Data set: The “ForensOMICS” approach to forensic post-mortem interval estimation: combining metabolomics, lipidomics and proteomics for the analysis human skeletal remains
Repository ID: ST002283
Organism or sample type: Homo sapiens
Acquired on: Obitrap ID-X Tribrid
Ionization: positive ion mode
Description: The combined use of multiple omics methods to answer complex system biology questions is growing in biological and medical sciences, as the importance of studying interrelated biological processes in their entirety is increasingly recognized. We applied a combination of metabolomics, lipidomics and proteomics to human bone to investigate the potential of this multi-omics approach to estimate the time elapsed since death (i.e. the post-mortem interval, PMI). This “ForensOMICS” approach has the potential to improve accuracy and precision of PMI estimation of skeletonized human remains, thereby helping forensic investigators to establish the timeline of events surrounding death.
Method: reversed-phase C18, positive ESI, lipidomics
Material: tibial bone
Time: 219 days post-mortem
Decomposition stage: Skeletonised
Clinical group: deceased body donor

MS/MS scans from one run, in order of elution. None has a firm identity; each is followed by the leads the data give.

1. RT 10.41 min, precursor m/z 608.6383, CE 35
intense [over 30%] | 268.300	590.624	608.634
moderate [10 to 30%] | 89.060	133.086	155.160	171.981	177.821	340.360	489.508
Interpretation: By mass alone: 89.060 C4H9O2+. Often a marker: 89.060 (polyethylene glycol unit); isomers are possible.

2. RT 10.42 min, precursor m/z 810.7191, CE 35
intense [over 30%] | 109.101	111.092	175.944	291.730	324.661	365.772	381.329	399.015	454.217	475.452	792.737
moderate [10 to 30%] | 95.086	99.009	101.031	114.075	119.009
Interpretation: Best ion formula, uncertain: C49H96NO7+. A better scan would help confirm this.

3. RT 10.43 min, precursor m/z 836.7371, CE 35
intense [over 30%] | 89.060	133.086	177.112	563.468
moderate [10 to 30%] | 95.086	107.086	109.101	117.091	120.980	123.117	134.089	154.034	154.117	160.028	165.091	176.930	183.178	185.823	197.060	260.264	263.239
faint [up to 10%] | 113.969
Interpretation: Best ion formula, uncertain: C51H98NO7+. The spectrum may be mixed.
Peak formulas, by exact mass: 95.086 = C7H11+ | 107.086 = C8H11+ | 109.101 = C8H13+ | 117.091 = C6H13O2+ | 123.117 = C9H15+ | 154.034 = C3H8NO6+ | 165.091 = C10H13O2+ | 197.060 = C13H9O2+ | 563.468 = C35H63O5+

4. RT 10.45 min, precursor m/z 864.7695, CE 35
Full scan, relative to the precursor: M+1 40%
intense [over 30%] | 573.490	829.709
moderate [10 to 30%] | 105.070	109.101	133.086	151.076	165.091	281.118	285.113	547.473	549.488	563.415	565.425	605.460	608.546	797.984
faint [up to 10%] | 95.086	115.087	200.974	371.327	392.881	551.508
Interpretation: Ion formula C53H102NO7+; adduct and structure open. A better scan would help confirm this.

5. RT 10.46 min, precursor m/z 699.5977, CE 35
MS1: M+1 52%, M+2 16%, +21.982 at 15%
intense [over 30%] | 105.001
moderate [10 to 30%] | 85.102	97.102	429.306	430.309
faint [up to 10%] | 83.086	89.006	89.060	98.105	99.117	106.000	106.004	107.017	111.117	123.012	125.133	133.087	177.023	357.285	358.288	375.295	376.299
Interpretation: By mass alone: 111.117 C8H15+, 97.102 C7H13+, 85.102 C6H13+, 83.086 C6H11+.

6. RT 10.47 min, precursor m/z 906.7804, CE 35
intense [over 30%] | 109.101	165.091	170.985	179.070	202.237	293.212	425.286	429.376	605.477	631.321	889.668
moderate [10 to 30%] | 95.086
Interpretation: Best ion formula, uncertain: C55H104NO8+.
Peak formulas, by exact mass: 95.086 = C7H11+ | 109.101 = C8H13+ | 165.091 = C10H13O2+ | 179.070 = C10H11O3+ | 293.212 = C18H29O3+ | 605.477 = C37H65O6+

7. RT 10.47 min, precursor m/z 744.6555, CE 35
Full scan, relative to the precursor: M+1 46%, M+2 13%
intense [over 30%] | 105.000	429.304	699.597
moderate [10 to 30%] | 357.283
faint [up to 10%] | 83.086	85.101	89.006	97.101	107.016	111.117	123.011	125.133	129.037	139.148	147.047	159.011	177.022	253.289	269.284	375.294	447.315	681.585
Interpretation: Neutral losses: C2H7N to 699.597. By mass alone: 111.117 C8H15+, 97.101 C7H13+, 85.101 C6H13+. Ranked ion formulas (unconfirmed): C44H90NO5S+ 0.11.

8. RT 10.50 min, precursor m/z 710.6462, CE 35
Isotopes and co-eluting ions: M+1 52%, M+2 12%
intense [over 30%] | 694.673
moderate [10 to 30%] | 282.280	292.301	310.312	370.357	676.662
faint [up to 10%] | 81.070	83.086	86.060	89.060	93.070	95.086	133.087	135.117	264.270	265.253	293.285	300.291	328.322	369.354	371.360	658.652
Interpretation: Best ion formula, uncertain: C47H84NO3+. A better scan would help confirm this. Much of the strong signal is not assigned to this ion.

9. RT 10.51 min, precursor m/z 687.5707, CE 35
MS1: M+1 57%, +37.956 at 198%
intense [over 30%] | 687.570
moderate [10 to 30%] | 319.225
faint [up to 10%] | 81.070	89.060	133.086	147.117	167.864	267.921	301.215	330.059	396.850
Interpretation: Ion C45H76NaO3+, likely [M+Na]+ of C45H76O3; structure open. Class: Steroids and steroid derivatives.
Peak formulas, by exact mass: 81.070 = C6H9+ | 147.117 = C11H15+ | 301.215 = C18H30NaO2+ | 319.225 = C18H32NaO3+ | 687.570 = C45H76NaO3+ (precursor)

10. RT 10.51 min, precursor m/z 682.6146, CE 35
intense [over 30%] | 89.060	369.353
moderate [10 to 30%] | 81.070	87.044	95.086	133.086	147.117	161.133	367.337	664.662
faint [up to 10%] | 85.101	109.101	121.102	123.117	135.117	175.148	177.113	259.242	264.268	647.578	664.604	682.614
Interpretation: Probably CE 18:2;O, C45H76O3, as [M+NH4]+. The spectrum may be mixed.
Peak formulas, by exact mass: 81.070 = C6H9+ | 85.101 = C6H13+ | 87.044 = C4H7O2+ | 95.086 = C7H11+ | 109.101 = C8H13+ | 121.102 = C9H13+ | 123.117 = C9H15+ | 135.117 = C10H15+ | 147.117 = C11H15+ | 161.133 = C12H17+ | 175.148 = C13H19+ | 259.242 = C19H31+ | 264.268 = C18H34N+ | 367.337 = C27H43+ | 369.353 = C27H45+ | 647.578 = C45H75O2+ | 664.604 = C45H78NO2+ | 682.614 = C45H80NO3+ (precursor)

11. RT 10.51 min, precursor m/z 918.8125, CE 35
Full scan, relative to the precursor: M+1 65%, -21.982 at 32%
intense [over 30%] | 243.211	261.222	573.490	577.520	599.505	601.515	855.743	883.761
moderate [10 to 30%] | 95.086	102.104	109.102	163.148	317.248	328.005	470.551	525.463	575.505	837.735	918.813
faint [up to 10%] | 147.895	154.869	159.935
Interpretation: Ion C57H108NO7+, likely [M+NH4]+ of C57H104O7; structure open.
Peak formulas, by exact mass: 95.086 = C7H11+ | 109.102 = C8H13+ | 163.148 = C12H19+ | 243.211 = C18H27+ | 261.222 = C18H29O+ | 317.248 = C21H33O2+ | 573.490 = C37H65O4+ | 575.505 = C37H67O4+ | 577.520 = C37H69O4+ | 837.735 = C55H97O5+ | 855.743 = C55H99O6+ | 918.813 = C57H108NO7+ (precursor)

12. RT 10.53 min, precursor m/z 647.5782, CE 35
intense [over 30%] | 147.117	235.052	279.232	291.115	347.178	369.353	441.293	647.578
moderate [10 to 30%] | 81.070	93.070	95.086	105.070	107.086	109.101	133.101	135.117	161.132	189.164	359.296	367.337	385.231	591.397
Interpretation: Probably CE 18:3, C45H74O2, as [M+H]+. A better scan would help confirm this. The spectrum may be mixed.
Peak formulas, by exact mass: 81.070 = C6H9+ | 93.070 = C7H9+ | 95.086 = C7H11+ | 105.070 = C8H9+ | 107.086 = C8H11+ | 109.101 = C8H13+ | 135.117 = C10H15+ | 147.117 = C11H15+ | 161.132 = C12H17+ | 189.164 = C14H21+ | 279.232 = C18H31O2+ | 359.296 = C24H39O2+ | 367.337 = C27H43+ | 369.353 = C27H45+ | 647.578 = C45H75O2+ (precursor)

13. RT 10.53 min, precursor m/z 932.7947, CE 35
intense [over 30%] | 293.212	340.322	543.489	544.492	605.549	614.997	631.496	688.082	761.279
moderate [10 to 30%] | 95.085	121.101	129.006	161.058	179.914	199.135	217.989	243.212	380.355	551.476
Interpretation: Ion formula C57H106NO8+; adduct and structure open. Class: Glycerolipids. A better scan would help confirm this.
Peak formulas, by exact mass: 95.085 = C7H11+ | 121.101 = C9H13+ | 199.135 = C14H17N+• | 293.212 = C18H29O3+ | 340.322 = C21H42NO2+ | 544.492 = C32H66NO5+ | 605.549 = C39H73O4+ | 631.496 = C39H67O6+

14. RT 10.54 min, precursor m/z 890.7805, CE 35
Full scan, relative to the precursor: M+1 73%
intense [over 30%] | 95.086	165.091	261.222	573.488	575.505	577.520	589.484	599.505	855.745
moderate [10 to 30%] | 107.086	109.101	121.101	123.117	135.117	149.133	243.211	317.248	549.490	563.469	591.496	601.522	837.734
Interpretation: Ion C55H104NO7+, likely [M+NH4]+ of C55H100O7; structure open. Class: Glycerolipids.
Peak formulas, by exact mass: 95.086 = C7H11+ | 107.086 = C8H11+ | 109.101 = C8H13+ | 121.101 = C9H13+ | 123.117 = C9H15+ | 135.117 = C10H15+ | 149.133 = C11H17+ | 165.091 = C10H13O2+ | 243.211 = C18H27+ | 261.222 = C18H29O+ | 317.248 = C21H33O2+ | 549.490 = C35H65O4+ | 563.469 = C35H63O5+ | 573.488 = C37H65O4+ | 575.505 = C37H67O4+ | 577.520 = C37H69O4+ | 589.484 = C37H65O5+ | 601.522 = C39H69O4+ | 837.734 = C55H97O5+ | 855.745 = C55H99O6+

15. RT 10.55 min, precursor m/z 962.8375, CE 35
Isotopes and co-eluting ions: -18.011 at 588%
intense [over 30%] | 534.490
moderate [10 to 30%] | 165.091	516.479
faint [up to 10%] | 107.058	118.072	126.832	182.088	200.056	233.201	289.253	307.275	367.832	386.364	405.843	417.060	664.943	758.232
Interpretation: Best ion formula, uncertain: C59H112NO8+. A better scan would help confirm this.
Peak formulas, by exact mass: 165.091 = C10H13O2+ | 200.056 = C8H10NO5+ | 289.253 = C20H33O+ | 386.364 = C23H48NO3+ | 516.479 = C34H62NO2+ | 534.490 = C34H64NO3+

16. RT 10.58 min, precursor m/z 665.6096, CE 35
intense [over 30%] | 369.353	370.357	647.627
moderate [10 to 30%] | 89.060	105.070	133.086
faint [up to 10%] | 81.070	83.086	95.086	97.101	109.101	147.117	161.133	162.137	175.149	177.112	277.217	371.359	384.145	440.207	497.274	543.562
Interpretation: Best ion formula, uncertain: C45H78NO2+. What was isolated is the M+1 isotope of that ion. The spectrum may be mixed.

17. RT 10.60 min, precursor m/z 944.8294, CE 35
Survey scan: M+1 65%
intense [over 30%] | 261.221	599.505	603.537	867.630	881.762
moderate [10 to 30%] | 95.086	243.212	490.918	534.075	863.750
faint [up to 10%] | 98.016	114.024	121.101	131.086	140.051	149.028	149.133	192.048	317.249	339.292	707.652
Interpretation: Ion C59H110NO7+, likely [M+NH4]+ of C59H106O7; structure open. Class: Glycerolipids.
Peak formulas, by exact mass: 95.086 = C7H11+ | 121.101 = C9H13+ | 131.086 = C10H11+ | 149.133 = C11H17+ | 261.221 = C18H29O+ | 599.505 = C39H67O4+ | 603.537 = C39H71O4+ | 863.750 = C57H99O5+ | 881.762 = C57H101O6+

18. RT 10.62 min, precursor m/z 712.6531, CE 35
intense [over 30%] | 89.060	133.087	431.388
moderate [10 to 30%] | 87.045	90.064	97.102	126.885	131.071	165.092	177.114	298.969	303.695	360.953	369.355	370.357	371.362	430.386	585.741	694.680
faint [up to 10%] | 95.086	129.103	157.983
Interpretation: A weak lead: CE 20:2;O, C47H80O3, [M+NH4]+. What was isolated is the M+2 isotope of that ion. The spectrum may be mixed.

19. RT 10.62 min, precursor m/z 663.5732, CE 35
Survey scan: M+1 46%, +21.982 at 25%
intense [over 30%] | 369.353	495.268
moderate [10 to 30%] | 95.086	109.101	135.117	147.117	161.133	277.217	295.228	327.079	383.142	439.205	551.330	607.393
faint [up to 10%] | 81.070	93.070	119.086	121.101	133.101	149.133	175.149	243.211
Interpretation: Ion C45H75O3+, likely [M+H]+ of C45H74O3; structure open. Class: Steroids and steroid derivatives.
Chance of each structure for C45H74O3 [M+H]+: 10% CCCCCCCc1ccc(CCCCCCC(=O)OC2CCC3(C)C(=CCC4C3CCC3(C)C(C(C)CCCC(C)C)CCC43)C2)o1 | 5% CCCCCc1ccc(CCCCCCCCC(=O)OC2CCC3(C)C(=CCC4C3CCC3(C)C(C(C)CCCC(C)C)CCC43)C2)o1 | 4% CCCCCc1oc(CCCCCCC(=O)OC2CCC3(C)C(=CCC4C3CCC3(C)C(C(C)CCCC(C)C)CCC43)C2)c(C)c1C | 81% none of these
Peak formulas, by exact mass: 81.070 = C6H9+ | 93.070 = C7H9+ | 95.086 = C7H11+ | 109.101 = C8H13+ | 119.086 = C9H11+ | 121.101 = C9H13+ | 135.117 = C10H15+ | 147.117 = C11H15+ | 149.133 = C11H17+ | 161.133 = C12H17+ | 175.149 = C13H19+ | 243.211 = C18H27+ | 277.217 = C18H29O2+ | 295.228 = C18H31O3+ | 369.353 = C27H45+

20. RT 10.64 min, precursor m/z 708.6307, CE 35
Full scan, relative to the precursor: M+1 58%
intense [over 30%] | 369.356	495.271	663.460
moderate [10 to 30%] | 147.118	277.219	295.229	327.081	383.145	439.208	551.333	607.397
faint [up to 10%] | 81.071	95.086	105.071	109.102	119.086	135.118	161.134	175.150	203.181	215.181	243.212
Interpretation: Ion C47H82NO3+, likely [M+NH4]+ of C47H78O3; structure open. Much of the strong signal is not assigned to this ion.

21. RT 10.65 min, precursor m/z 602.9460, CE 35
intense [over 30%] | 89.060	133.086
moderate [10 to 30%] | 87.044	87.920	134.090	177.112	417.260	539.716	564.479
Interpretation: By mass alone: 89.060 C4H9O2+, 87.044 C4H7O2+. Often a marker: 89.060 (polyethylene glycol unit); isomers are possible. The spectrum may be mixed.

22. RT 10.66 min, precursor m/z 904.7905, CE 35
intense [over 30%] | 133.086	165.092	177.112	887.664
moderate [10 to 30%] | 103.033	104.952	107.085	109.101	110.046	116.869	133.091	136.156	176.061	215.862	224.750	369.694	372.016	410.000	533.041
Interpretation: By mass alone: 165.092 C10H13O2+, 109.101 C8H13+, 107.085 C8H11+.
